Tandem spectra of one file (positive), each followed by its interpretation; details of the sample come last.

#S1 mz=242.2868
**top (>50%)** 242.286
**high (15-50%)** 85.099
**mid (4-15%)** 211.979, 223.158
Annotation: Ion formula probably C16H36N+. This scan alone may not settle the call. Elutes at 385 s.

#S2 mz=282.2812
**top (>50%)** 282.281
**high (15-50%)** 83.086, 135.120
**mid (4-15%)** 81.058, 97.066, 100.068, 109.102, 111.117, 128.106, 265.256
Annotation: Ion formula probably C18H36NO+. Elutes at 386 s.

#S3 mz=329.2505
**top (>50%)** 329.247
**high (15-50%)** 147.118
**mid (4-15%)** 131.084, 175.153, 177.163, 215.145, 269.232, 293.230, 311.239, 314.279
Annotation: Ion formula probably C22H33O2+. Elutes at 387 s.

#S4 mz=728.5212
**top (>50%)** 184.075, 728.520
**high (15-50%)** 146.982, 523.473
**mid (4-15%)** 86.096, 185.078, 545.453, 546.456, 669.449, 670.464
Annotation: Ion formula probably C38H76NNaO8P+. Elutes at 394 s.
Assigned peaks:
  m/z 86.096 C5H12N+
  m/z 146.982 C2H5NaO4P+
  m/z 669.449 C35H67NaO8P+
  m/z 728.520 C38H76NNaO8P+ precursor

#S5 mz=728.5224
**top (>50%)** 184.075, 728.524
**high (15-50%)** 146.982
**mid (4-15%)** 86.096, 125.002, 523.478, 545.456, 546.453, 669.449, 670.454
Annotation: Ion formula probably C38H76NNaO8P+. Elutes at 395 s.
Assigned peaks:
  m/z 86.096 C5H12N+
  m/z 146.982 C2H5NaO4P+
  m/z 523.478 C33H63O4+
  m/z 546.453 C32H61NNaO4+
  m/z 669.449 C35H67NaO8P+
  m/z 728.524 C38H76NNaO8P+ precursor

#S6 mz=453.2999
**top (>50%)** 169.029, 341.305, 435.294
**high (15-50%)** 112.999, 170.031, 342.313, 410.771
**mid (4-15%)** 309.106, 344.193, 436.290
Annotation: [M+H]+ of C22H45O7P; probably CCCCCCCCCCCCCCCCCC(=O)OCC(O)COP(=O)(O)OC or a near isomer. Elutes at 397 s.

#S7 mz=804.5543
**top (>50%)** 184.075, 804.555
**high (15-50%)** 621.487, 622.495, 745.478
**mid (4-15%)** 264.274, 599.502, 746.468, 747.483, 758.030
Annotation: C46H79NO8P+; most likely C46H78NO8P as [M+H]+. No structure assigned. Class: Glycerophospholipids. Elutes at 397 s.
Assigned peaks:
  m/z 745.478 C43H70O8P+
  m/z 804.555 C46H79NO8P+ precursor

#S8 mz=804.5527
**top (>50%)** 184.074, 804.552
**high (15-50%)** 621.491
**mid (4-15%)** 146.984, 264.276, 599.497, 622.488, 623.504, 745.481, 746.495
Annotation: Likely the lipid PC 38:7 (C46H78NO8P, [M+H]+). Elutes at 397 s.
Assigned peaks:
  m/z 146.984 C4H4O4P+
  m/z 745.481 C43H70O8P+
  m/z 804.552 C46H79NO8P+ precursor

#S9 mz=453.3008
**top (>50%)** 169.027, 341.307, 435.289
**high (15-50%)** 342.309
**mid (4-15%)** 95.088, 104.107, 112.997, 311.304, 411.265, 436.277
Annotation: [M+H]+ of C22H45O7P; probably CCCCCCCCCCCCCCCCCC(=O)OCC(O)COP(=O)(O)OC or a near isomer. Elutes at 399 s.
Assigned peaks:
  m/z 95.088 C7H11+
  m/z 341.307 C21H41O3+
  m/z 435.289 C22H44O6P+
Ranked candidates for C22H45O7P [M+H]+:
  CCCCCCCCCCCCCCCCCC(=O)OCC(O)COP(=O)(O)OC: 71%
  none of these: 29%

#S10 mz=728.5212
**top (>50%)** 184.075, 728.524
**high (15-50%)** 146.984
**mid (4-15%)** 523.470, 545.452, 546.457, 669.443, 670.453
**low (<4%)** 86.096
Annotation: Ion formula probably C38H76NNaO8P+. Elutes at 400 s.
Assigned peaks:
  m/z 669.443 C35H67NaO8P+

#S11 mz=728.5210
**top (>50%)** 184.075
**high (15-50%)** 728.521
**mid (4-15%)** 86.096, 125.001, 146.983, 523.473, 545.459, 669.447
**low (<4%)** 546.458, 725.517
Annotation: Ion formula probably C38H76NNaO8P+. Elutes at 400 s.
Assigned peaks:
  m/z 86.096 C5H12N+
  m/z 669.447 C35H67NaO8P+

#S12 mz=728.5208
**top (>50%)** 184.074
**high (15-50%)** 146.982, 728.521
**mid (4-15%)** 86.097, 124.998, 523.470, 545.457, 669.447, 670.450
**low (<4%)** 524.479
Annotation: Ion formula probably C38H76NNaO8P+. Elutes at 402 s.
Assigned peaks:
  m/z 86.097 C5H12N+
  m/z 146.982 C2H5NaO4P+
  m/z 669.447 C35H67NaO8P+
  m/z 670.450 C34H66NNaO8P+
  m/z 728.521 C38H76NNaO8P+ precursor

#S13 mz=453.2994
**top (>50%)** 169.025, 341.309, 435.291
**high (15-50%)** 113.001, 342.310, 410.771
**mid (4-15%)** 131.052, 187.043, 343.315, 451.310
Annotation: [M+H]+ of C22H45O7P; probably CCCCCCCCCCCCCCCCCC(=O)OCC(O)COP(=O)(O)OC or a near isomer. Elutes at 402 s.
Assigned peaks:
  m/z 113.001 CH6O4P+
  m/z 169.025 C4H10O5P+
  m/z 341.309 C21H41O3+
  m/z 435.291 C22H44O6P+
Ranked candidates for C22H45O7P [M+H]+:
  CCCCCCCCCCCCCCCCCC(=O)OCC(O)COP(=O)(O)OC: 72%
  none of these: 28%

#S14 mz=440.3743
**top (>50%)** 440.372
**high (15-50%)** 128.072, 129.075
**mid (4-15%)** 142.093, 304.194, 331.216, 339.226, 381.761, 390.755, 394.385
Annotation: Ion formula probably C26H50NO4+. This scan alone may not settle the call. Elutes at 406 s.

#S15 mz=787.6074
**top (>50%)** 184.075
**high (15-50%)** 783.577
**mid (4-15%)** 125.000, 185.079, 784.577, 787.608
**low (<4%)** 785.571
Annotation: Ion formula probably C44H85NO8P+. What was isolated is the M+1 isotope of that ion. Elutes at 407 s.

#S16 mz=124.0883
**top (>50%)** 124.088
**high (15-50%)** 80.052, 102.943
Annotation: Ion formula probably C6H10N3+. This scan alone may not settle the call. Elutes at 409 s.

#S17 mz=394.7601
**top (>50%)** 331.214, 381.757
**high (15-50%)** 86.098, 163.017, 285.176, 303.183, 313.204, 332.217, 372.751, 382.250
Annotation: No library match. No confident formula. By mass alone: 86.098 C5H12N+. Often a marker: 86.098 (leucine or isoleucine immonium); isomers are possible. Elutes at 410 s.

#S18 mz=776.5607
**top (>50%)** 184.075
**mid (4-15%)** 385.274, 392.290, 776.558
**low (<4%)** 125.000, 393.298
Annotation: Ion formula probably C45H79NO7P+. Elutes at 412 s.
Assigned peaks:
  m/z 392.290 C20H43NO4P+
  m/z 776.558 C45H79NO7P+ precursor

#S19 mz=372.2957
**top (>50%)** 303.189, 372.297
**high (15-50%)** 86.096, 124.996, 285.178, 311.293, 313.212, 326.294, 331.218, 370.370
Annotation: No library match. No confident formula. By mass alone: 86.096 C5H12N+. Often a marker: 86.096 (leucine or isoleucine immonium); isomers are possible. Elutes at 413 s.

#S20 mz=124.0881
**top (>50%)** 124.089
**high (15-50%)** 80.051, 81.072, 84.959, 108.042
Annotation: Ion formula probably C6H10N3+. This scan alone may not settle the call. Elutes at 416 s.

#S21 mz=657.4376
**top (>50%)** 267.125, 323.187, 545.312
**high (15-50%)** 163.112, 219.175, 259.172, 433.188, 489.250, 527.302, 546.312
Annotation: [M+H]+ of C39H60O8; a weak lead is CC(C)(C)c1cc(CCC(=O)OCC(CO)(CO)COC(=O)CCc2cc(C(C)(C)C)c(O)c(C(C)(C)C)c2)cc(C(C)(C)C)c1O or something close to it. Elutes at 417 s.
Assigned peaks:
  m/z 163.112 C11H15O+
  m/z 219.175 C15H23O+
  m/z 259.172 C17H23O2+
  m/z 267.125 C14H19O5+
  m/z 323.187 C18H27O5+
  m/z 433.188 C23H29O8+
  m/z 489.250 C27H37O8+
  m/z 527.302 C31H43O7+
  m/z 545.312 C31H45O8+
Ranked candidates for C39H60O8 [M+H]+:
  CC(C)(C)c1cc(CCC(=O)OCC(CO)(CO)COC(=O)CCc2cc(C(C)(C)C)c(O)c(C(C)(C)C)c2)cc(C(C)(C)C)c1O: 36%
  CC(C)(C)c1cc(CCC(=O)OCC(C)(COC(=O)CCc2cc(C(C)(C)C)c(O)c(C(C)(C)C)c2)C(O)O)cc(C(C)(C)C)c1O: 4%
  none of these: 60%

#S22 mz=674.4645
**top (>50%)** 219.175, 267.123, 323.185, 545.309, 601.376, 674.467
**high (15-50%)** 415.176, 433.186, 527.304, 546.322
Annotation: [M+NH4]+ of C39H60O8; a weak lead is CC(C)(C)c1cc(CCC(=O)OCC(CO)(CO)COC(=O)CCc2cc(C(C)(C)C)c(O)c(C(C)(C)C)c2)cc(C(C)(C)C)c1O or something close to it. Elutes at 418 s.
Assigned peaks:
  m/z 219.175 C15H23O+
  m/z 267.123 C14H19O5+
  m/z 323.185 C18H27O5+
  m/z 433.186 C23H29O8+
  m/z 545.309 C31H45O8+
  m/z 601.376 C35H53O8+
  m/z 674.467 C39H64NO8+ precursor
Ranked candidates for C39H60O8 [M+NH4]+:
  CC(C)(C)c1cc(CCC(=O)OCC(CO)(CO)COC(=O)CCc2cc(C(C)(C)C)c(O)c(C(C)(C)C)c2)cc(C(C)(C)C)c1O: 47%
  none of these: 53%

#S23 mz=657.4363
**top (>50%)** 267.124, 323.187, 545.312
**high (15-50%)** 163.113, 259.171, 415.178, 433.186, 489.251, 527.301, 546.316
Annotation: [M+H]+ of C39H60O8; a weak lead is CC(C)(C)c1cc(CCC(=O)OCC(CO)(CO)COC(=O)CCc2cc(C(C)(C)C)c(O)c(C(C)(C)C)c2)cc(C(C)(C)C)c1O or something close to it. Elutes at 419 s.
Assigned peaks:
  m/z 163.113 C11H15O+
  m/z 259.171 C17H23O2+
  m/z 267.124 C14H19O5+
  m/z 323.187 C18H27O5+
  m/z 415.178 C23H27O7+
  m/z 433.186 C23H29O8+
  m/z 489.251 C27H37O8+
  m/z 527.301 C31H43O7+
  m/z 545.312 C31H45O8+
Ranked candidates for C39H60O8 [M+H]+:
  CC(C)(C)c1cc(CCC(=O)OCC(CO)(CO)COC(=O)CCc2cc(C(C)(C)C)c(O)c(C(C)(C)C)c2)cc(C(C)(C)C)c1O: 36%
  CC(C)(C)c1cc(CCC(=O)OCC(C)(COC(=O)CCc2cc(C(C)(C)C)c(O)c(C(C)(C)C)c2)C(O)O)cc(C(C)(C)C)c1O: 4%
  none of these: 60%

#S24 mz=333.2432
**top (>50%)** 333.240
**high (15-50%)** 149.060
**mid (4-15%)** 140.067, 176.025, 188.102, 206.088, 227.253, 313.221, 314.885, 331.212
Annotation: Ion formula probably C19H34NaO3+. This ion alone may not settle the call. Elutes at 421 s.

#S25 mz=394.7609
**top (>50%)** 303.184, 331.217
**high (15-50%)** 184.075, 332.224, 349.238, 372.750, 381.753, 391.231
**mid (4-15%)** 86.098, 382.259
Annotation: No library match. No confident formula. By mass alone: 86.098 C5H12N+. Elutes at 426 s.

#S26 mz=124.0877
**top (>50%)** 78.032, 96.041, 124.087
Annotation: Ion formula probably C6H10N3+. Elutes at 429 s.

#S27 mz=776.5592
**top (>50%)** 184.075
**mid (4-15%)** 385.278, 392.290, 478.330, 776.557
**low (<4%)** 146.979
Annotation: Ion formula probably C45H79NO7P+. Elutes at 431 s.
Assigned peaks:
  m/z 392.290 C20H43NO4P+
  m/z 478.330 C24H49NO6P+
  m/z 776.557 C45H79NO7P+ precursor

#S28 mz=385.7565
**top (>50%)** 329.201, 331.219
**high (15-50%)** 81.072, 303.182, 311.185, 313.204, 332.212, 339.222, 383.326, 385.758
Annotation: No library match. No confident formula. By mass alone: 81.072 C6H9+. Elutes at 432 s.

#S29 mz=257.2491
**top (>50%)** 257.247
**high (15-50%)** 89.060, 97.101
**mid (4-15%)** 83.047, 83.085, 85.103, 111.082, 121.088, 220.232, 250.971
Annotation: C16H33O2+; most likely C16H32O2 as [M+H]+. No structure assigned. Elutes at 435 s.
Assigned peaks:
  m/z 83.085 C6H11+
  m/z 85.103 C6H13+
  m/z 97.101 C7H13+
  m/z 111.082 C7H11O+
  m/z 257.247 C16H33O2+ precursor
Ranked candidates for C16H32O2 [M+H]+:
  Palmitic acid, CCCCCCCCCCCCCCCC(=O)O: 39%
  Tetradecyl acetate, CCCCCCCCCCCCCCOC(C)=O: 7%
  10-methylundecyl butanoate, CCCC(=O)OCCCCCCCCCC(C)C: 5%
  Dodecyl butyrate, CCCCCCCCCCCCOC(=O)CCC: 5%
  none of these: 44%

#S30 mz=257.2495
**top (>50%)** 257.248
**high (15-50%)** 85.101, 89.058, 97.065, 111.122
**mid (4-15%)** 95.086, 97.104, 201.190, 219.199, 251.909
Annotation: Composition C16H33O2+; not identified further. Elutes at 438 s.

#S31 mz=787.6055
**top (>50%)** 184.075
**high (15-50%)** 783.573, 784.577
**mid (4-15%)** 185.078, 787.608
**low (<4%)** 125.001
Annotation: Ion formula probably C44H85NO8P+. What was isolated is the M+1 isotope of that ion. Elutes at 442 s.

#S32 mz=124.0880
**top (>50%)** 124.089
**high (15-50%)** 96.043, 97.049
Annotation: Ion formula probably C6H10N3+. This scan alone may not settle the call. Elutes at 443 s.

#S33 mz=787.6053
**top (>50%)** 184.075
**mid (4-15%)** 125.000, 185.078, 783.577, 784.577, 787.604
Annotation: Ion formula probably C44H85NO8P+. What was isolated is the M+1 isotope of that ion. Elutes at 445 s.

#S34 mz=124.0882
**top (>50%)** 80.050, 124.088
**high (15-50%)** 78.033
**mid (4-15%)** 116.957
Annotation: Ion formula probably C6H10N3+. Elutes at 445 s.
Assigned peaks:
  m/z 78.033 C5H4N+
  m/z 80.050 C5H6N+
  m/z 124.088 C6H10N3+ precursor
Ranked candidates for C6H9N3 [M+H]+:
  4-methylpyridine-2,3-diamine, Cc1ccnc(N)c1N: 37%
  none of these: 63%

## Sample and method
Organism: Mus musculus
Instrument: maXis
Preparation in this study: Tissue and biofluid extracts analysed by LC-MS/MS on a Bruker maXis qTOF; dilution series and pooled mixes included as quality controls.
Sample metadata: material: fetal brain; treatment: saline, Streptococcus
Title: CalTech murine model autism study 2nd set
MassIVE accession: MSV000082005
